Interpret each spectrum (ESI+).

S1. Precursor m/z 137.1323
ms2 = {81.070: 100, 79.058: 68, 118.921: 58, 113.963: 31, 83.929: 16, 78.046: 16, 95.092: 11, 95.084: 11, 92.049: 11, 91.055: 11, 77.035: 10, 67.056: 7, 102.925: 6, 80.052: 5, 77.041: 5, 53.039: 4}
Composition C10H17+; not identified further. Retention time: 20.2 min.

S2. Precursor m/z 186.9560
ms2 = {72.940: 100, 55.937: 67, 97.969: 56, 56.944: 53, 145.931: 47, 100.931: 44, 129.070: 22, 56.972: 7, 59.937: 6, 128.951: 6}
Reads as inorganic or metal-containing ion. Retention time: 20.2 min.

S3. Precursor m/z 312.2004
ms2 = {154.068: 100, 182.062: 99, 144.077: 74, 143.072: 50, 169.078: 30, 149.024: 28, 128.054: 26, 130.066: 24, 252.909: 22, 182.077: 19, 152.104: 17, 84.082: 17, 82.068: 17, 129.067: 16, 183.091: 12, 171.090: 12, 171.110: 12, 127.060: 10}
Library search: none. No formula scored well. Small ions: 144.077 C5H10N3O2+. Retention time: 20.2 min.

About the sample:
Source given for the study: vinegar
MS platform: Agilent 5977B,  TripleTOF5600
Material: commercial vinegar
Dataset: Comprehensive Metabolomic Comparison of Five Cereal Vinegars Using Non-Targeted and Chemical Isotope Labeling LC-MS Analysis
Keywords: GC-MS, LC-MS
MassIVE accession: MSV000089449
